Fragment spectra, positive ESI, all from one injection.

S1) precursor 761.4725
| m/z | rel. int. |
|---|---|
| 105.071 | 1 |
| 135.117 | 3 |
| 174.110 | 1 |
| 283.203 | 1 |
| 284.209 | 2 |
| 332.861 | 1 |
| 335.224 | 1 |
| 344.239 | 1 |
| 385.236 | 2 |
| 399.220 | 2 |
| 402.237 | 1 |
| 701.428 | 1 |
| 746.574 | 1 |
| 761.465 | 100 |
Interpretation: Small ions: 135.117 C10H15+, 105.071 C8H9+. Observed at 10.1 min.

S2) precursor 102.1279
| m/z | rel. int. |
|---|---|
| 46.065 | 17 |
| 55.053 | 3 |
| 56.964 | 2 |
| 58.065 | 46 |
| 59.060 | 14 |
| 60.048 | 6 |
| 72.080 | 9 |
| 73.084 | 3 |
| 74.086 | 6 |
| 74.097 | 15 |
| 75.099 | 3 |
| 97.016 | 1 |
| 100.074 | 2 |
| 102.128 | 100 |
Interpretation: [M+H]+ of C6H15N; best candidate, uncertain: Triethylamine, CCN(CC)CC. A better scan would help confirm this. Confidence 0.63. Observed at 10.8 min.
Fragment ions: 46.065 C2H8N+; 55.053 C4H7+; 58.065 C3H8N+; 72.080 C4H10N+; 74.097 C4H12N+; 102.128 C6H16N+ (precursor)
Ranked candidates for C6H15N [M+H]+: 0.63 Triethylamine, CCN(CC)CC; 0.37 none of these

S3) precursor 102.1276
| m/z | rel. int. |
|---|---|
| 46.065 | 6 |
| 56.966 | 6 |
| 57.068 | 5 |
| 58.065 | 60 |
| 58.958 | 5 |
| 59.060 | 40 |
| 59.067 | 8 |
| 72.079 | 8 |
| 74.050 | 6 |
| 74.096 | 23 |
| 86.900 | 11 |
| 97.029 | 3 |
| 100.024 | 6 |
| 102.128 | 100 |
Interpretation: [M+H]+ of C6H15N; best candidate, uncertain: Triethylamine, CCN(CC)CC. Likely class: Organonitrogen compounds. A better scan would help confirm this. Confidence 0.54. Observed at 10.6 min.
Fragment ions: 46.065 C2H8N+; 58.065 C3H8N+; 74.096 C4H12N+; 102.128 C6H16N+ (precursor)
Ranked candidates for C6H15N [M+H]+: 0.54 Triethylamine, CCN(CC)CC; 0.09 hexylamine, CCCCCCN; 0.37 none of these

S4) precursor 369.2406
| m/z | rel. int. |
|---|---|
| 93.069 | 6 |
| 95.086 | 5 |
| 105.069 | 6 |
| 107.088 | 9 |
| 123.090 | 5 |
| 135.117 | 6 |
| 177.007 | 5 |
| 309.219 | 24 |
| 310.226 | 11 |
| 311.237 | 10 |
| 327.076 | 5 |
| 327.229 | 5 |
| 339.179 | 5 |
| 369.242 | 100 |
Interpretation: The ion is C24H33O3+. A better scan would help confirm this. Observed at 10.3 min.

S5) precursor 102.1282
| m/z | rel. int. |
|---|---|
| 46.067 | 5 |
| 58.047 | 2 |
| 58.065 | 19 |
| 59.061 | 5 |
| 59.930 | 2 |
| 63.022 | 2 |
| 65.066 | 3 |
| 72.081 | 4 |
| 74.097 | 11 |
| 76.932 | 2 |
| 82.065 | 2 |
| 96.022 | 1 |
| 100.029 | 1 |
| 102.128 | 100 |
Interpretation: [M+H]+ of C6H15N; best candidate, uncertain: Triethylamine, CCN(CC)CC. Likely class: Organonitrogen compounds. A better scan would help confirm this. Confidence 0.54. Observed at 10.6 min.
Fragment ions: 58.065 C3H8N+; 72.081 C4H10N+; 74.097 C4H12N+; 102.128 C6H16N+ (precursor)
Ranked candidates for C6H15N [M+H]+: 0.54 Triethylamine, CCN(CC)CC; 0.09 hexylamine, CCCCCCN; 0.37 none of these

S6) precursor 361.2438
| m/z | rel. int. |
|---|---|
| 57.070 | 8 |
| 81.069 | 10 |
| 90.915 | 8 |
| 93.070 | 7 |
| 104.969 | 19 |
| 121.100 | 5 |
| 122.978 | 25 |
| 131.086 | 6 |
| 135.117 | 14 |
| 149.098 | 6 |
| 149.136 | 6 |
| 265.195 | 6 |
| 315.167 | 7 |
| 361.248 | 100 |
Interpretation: Small ions: 135.117 C10H15+, 131.086 C10H11+, 93.070 C7H9+, 57.070 C4H9+. Observed at 10.2 min.

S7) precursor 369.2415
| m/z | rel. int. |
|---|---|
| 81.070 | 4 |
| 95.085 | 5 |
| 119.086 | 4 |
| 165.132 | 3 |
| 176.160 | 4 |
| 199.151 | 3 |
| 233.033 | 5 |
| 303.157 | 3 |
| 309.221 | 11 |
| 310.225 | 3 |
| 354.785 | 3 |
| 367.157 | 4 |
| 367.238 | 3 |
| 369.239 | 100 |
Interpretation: Neutral losses: C2H4O2 to 309.221. Small ions: 119.086 C9H11+, 95.085 C7H11+, 81.070 C6H9+. Observed at 10.3 min.

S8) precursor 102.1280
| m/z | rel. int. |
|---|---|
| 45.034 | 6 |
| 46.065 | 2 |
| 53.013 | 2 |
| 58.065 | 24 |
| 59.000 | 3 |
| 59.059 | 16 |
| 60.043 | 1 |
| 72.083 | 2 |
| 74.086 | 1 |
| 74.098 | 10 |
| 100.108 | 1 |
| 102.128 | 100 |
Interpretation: [M+H]+ of C6H15N; best candidate, uncertain: Triethylamine, CCN(CC)CC. Likely class: Organonitrogen compounds. A better scan would help confirm this. Confidence 0.54. Observed at 10.6 min.
Fragment ions: 46.065 C2H8N+; 58.065 C3H8N+; 74.098 C4H12N+; 102.128 C6H16N+ (precursor)
Ranked candidates for C6H15N [M+H]+: 0.54 Triethylamine, CCN(CC)CC; 0.09 hexylamine, CCCCCCN; 0.37 none of these

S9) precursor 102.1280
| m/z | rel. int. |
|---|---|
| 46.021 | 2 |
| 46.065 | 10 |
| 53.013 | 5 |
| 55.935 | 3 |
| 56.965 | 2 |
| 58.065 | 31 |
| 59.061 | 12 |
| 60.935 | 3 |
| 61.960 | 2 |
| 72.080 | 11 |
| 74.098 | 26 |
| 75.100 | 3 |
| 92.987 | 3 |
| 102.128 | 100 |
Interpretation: [M+H]+ of C6H15N; best candidate, uncertain: Triethylamine, CCN(CC)CC. Likely class: Organonitrogen compounds. A better scan would help confirm this. Confidence 0.63. Observed at 10.4 min.
Fragment ions: 46.065 C2H8N+; 58.065 C3H8N+; 72.080 C4H10N+; 102.128 C6H16N+ (precursor)
Ranked candidates for C6H15N [M+H]+: 0.63 Triethylamine, CCN(CC)CC; 0.37 none of these

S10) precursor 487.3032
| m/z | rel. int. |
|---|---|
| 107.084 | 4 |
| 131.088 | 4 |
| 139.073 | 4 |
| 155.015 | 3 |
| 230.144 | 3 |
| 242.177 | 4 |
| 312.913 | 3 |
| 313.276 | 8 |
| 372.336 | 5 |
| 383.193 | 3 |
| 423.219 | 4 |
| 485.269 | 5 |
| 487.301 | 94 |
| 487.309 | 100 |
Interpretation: Not annotated. Observed at 10.7 min.

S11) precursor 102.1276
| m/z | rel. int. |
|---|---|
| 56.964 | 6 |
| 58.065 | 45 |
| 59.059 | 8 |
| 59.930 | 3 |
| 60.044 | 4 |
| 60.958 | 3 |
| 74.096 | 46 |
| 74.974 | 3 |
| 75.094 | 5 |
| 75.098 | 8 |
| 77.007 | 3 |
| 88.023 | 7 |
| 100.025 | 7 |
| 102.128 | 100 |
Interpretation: [M+H]+ of C6H15N; best candidate, uncertain: Triethylamine, CCN(CC)CC. Confidence 0.62. Observed at 10.0 min.
Fragment ions: 58.065 C3H8N+; 74.096 C4H12N+; 102.128 C6H16N+ (precursor)
Ranked candidates for C6H15N [M+H]+: 0.62 Triethylamine, CCN(CC)CC; 0.38 none of these

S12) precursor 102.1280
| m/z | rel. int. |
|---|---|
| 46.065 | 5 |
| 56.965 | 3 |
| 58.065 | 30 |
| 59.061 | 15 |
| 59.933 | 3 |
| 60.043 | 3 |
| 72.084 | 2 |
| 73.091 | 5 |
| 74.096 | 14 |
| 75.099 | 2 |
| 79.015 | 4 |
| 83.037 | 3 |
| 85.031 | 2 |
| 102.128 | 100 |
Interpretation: Likely formula C6H15N ([M+H]+, ion C6H16N+). Likely class: Organonitrogen compounds. A better scan would help confirm this. Confidence 0.91. Observed at 10.2 min.
Fragment ions: 46.065 C2H8N+; 58.065 C3H8N+; 74.096 C4H12N+; 102.128 C6H16N+ (precursor)
Ranked candidates for C6H15N [M+H]+: 0.46 Triethylamine, CCN(CC)CC; 0.54 none of these

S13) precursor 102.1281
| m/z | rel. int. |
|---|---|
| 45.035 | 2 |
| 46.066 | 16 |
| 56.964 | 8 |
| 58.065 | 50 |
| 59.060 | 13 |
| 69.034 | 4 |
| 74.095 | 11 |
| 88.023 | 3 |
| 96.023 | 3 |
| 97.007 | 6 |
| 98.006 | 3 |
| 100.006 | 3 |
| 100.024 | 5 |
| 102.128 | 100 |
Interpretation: Likely formula C6H15N ([M+H]+, ion C6H16N+). A better scan would help confirm this. Confidence 0.90. Observed at 10.2 min.
Fragment ions: 46.066 C2H8N+; 58.065 C3H8N+; 74.095 C4H12N+; 102.128 C6H16N+ (precursor)
Ranked candidates for C6H15N [M+H]+: 0.46 Triethylamine, CCN(CC)CC; 0.54 none of these

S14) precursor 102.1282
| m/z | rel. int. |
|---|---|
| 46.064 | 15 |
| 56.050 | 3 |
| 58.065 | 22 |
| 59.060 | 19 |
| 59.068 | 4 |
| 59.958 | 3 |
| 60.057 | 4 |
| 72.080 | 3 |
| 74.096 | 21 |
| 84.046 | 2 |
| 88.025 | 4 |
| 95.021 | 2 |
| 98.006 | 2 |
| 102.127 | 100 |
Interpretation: [M+H]+ of C6H15N; best candidate, uncertain: Triethylamine, CCN(CC)CC. Likely class: Organonitrogen compounds. A better scan would help confirm this. Confidence 0.62. Observed at 10.4 min.
Fragment ions: 46.064 C2H8N+; 58.065 C3H8N+; 72.080 C4H10N+; 74.096 C4H12N+; 102.127 C6H16N+ (precursor)
Ranked candidates for C6H15N [M+H]+: 0.62 Triethylamine, CCN(CC)CC; 0.38 none of these

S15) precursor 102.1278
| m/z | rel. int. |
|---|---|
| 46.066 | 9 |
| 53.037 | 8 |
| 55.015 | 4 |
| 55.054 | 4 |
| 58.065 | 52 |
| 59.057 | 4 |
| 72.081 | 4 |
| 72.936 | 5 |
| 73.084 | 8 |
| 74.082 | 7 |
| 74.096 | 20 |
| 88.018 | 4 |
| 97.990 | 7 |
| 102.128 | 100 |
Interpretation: [M+H]+ of C6H15N; best candidate, uncertain: Triethylamine, CCN(CC)CC. A better scan would help confirm this. Confidence 0.61. Observed at 10.0 min.
Fragment ions: 46.066 C2H8N+; 55.054 C4H7+; 58.065 C3H8N+; 72.081 C4H10N+; 74.096 C4H12N+; 102.128 C6H16N+ (precursor)
Ranked candidates for C6H15N [M+H]+: 0.61 Triethylamine, CCN(CC)CC; 0.39 none of these

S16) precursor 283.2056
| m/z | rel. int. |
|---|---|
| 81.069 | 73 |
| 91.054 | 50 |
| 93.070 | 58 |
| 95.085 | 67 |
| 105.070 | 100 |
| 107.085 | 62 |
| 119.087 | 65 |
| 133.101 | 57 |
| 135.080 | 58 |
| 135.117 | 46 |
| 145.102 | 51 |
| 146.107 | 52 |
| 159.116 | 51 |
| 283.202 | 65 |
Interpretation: Small ions: 145.102 C11H13+, 135.117 C10H15+, 133.101 C10H13+, 119.087 C9H11+, 107.085 C8H11+, 105.070 C8H9+, 95.085 C7H11+, 93.070 C7H9+, 91.054 C7H7+. Commonly read as 91.054 (benzyl or tropylium), though other structures fit. Observed at 10.8 min.

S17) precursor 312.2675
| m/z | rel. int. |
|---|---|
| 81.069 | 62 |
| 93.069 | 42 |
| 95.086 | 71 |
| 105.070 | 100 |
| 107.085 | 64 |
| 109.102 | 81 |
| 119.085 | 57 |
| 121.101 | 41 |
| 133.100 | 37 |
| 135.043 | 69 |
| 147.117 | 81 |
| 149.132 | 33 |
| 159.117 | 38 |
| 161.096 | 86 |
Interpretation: Tentative composition C22H34N+. Confidence 0.63. Observed at 10.8 min.
Fragment ions: 81.069 C6H9+; 93.069 C7H9+; 95.086 C7H11+; 105.070 C8H9+; 107.085 C8H11+; 109.102 C8H13+; 119.085 C9H11+; 121.101 C9H13+; 133.100 C10H13+; 147.117 C11H15+; 149.132 C11H17+; 159.117 C12H15+

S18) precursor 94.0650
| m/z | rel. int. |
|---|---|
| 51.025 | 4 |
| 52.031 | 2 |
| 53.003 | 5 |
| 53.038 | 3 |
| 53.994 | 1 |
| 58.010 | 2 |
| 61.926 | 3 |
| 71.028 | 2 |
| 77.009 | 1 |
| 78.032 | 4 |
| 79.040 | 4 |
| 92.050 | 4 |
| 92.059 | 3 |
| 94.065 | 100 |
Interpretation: The ion is C6H8N+. Observed at 10.7 min.

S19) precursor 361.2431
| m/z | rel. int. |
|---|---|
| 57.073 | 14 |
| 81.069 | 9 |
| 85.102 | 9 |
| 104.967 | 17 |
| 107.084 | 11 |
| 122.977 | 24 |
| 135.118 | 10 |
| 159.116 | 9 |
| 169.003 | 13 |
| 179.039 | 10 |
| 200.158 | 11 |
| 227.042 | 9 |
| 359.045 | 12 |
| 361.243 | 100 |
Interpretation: Small ions: 159.116 C12H15+, 135.118 C10H15+. Observed at 10.7 min.

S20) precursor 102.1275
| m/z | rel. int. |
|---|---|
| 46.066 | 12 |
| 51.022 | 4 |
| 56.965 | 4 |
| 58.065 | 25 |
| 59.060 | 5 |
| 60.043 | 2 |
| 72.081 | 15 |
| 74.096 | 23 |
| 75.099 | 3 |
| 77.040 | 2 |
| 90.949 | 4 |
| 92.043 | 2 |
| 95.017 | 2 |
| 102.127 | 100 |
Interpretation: [M+H]+ of C6H15N, probably Triethylamine, CCN(CC)CC. Confidence 0.80. Observed at 10.8 min.
Fragment ions: 46.066 C2H8N+; 58.065 C3H8N+; 72.081 C4H10N+; 74.096 C4H12N+; 102.127 C6H16N+ (precursor)
Ranked candidates for C6H15N [M+H]+: 0.80 Triethylamine, CCN(CC)CC; 0.20 none of these

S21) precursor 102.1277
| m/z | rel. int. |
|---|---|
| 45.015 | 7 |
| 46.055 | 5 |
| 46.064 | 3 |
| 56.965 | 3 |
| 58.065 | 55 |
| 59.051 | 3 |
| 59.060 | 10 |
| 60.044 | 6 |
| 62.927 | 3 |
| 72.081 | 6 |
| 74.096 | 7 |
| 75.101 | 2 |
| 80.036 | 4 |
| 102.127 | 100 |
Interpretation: [M+H]+ of C6H15N; best candidate, uncertain: Triethylamine, CCN(CC)CC. A better scan would help confirm this. Confidence 0.63. Observed at 10.2 min.
Fragment ions: 58.065 C3H8N+; 72.081 C4H10N+; 74.096 C4H12N+; 102.127 C6H16N+ (precursor)
Ranked candidates for C6H15N [M+H]+: 0.63 Triethylamine, CCN(CC)CC; 0.03 hexylamine, CCCCCCN; 0.34 none of these

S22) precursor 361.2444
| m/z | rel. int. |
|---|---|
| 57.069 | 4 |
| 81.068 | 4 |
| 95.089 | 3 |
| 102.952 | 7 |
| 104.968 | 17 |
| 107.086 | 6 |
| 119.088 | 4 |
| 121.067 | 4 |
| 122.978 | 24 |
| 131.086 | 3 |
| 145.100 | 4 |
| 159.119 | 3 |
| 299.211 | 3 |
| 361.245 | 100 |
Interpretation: Small ions: 131.086 C10H11+, 107.086 C8H11+, 57.069 C4H9+. Observed at 10.0 min.

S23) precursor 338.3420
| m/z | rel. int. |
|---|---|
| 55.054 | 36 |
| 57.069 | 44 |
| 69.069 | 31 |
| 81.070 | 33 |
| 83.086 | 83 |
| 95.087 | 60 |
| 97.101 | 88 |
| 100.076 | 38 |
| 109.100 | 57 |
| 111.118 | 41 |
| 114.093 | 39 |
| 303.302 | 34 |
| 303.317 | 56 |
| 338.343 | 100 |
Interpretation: Small ions: 97.101 C7H13+, 83.086 C6H11+, 81.070 C6H9+, 69.069 C5H9+, 57.069 C4H9+, 55.054 C4H7+. Observed at 10.5 min.

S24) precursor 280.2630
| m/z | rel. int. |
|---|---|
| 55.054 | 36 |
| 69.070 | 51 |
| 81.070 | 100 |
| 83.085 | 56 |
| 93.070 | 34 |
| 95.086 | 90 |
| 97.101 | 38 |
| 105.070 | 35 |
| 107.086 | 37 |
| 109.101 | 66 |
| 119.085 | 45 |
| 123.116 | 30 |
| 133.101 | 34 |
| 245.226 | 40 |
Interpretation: A weak lead: FA 18:2 amide, C18H33NO, [M+H]+. Confidence 0.65. Observed at 10.3 min.
Fragment ions: 55.054 C4H7+; 69.070 C5H9+; 81.070 C6H9+; 83.085 C6H11+; 93.070 C7H9+; 95.086 C7H11+; 97.101 C7H13+; 105.070 C8H9+; 107.086 C8H11+; 109.101 C8H13+; 119.085 C9H11+; 123.116 C9H15+; 133.101 C10H13+; 245.226 C18H29+

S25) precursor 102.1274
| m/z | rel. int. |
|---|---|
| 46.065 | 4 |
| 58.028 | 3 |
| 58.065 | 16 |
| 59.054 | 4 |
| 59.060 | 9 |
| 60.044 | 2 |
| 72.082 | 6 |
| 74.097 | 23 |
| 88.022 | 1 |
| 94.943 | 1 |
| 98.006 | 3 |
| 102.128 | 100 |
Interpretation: [M+H]+ of C6H15N, probably Triethylamine, CCN(CC)CC. Confidence 0.81. Observed at 10.8 min.
Fragment ions: 46.065 C2H8N+; 58.065 C3H8N+; 72.082 C4H10N+; 74.097 C4H12N+; 102.128 C6H16N+ (precursor)
Ranked candidates for C6H15N [M+H]+: 0.81 Triethylamine, CCN(CC)CC; 0.19 none of these

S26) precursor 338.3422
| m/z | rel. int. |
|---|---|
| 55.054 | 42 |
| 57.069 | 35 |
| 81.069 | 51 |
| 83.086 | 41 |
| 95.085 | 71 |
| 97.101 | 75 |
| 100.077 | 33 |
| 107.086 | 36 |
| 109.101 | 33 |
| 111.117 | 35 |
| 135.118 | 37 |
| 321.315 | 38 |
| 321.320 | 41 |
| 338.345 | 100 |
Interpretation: Tentative formulas, best first: C22H44NO+ (73% of fragment height). If right, neutral C22H43NO, [M+H]+. If C22H44NO+: fragment formulas: 321.315 C22H41O+, 135.118 C10H15+, 111.117 C8H15+, 109.101 C8H13+, 107.086 C8H11+, 97.101 C7H13+, 95.085 C7H11+, 83.086 C6H11+, 81.069 C6H9+, 57.069 C4H9+, 55.054 C4H7+. Neutral losses: NH3 to 321.315. Observed at 10.5 min.

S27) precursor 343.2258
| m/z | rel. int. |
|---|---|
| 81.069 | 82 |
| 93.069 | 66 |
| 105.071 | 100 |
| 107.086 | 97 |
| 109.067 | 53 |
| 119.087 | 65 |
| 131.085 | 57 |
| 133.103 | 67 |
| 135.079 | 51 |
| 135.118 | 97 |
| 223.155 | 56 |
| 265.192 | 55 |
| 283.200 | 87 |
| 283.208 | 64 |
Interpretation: The ion is C22H31O3+. Observed at 10.7 min.

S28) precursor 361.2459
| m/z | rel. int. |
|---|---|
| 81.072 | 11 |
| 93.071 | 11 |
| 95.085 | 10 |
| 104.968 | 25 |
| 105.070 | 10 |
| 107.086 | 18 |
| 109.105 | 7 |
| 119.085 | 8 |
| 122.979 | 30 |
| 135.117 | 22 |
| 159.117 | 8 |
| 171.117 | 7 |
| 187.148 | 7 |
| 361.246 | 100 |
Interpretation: Small ions: 171.117 C13H15+, 159.117 C12H15+, 135.117 C10H15+, 119.085 C9H11+, 107.086 C8H11+, 105.070 C8H9+, 95.085 C7H11+, 93.071 C7H9+. Observed at 10.2 min.

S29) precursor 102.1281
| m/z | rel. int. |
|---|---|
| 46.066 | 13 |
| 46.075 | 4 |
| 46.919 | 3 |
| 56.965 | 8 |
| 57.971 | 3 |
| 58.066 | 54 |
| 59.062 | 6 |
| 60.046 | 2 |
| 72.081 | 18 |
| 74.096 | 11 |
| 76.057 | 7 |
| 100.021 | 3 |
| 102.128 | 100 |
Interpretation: [M+H]+ of C6H15N, probably Triethylamine, CCN(CC)CC. Confidence 0.80. Observed at 10.0 min.
Fragment ions: 46.066 C2H8N+; 58.066 C3H8N+; 72.081 C4H10N+; 74.096 C4H12N+; 102.128 C6H16N+ (precursor)
Ranked candidates for C6H15N [M+H]+: 0.80 Triethylamine, CCN(CC)CC; 0.20 none of these

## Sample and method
Species: Dictyotales
Acquired on: UHPLC-ESI-MS qTof
Preparation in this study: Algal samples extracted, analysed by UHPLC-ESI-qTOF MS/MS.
Study: Dictyotales metabolomes and phylogeny project
MassIVE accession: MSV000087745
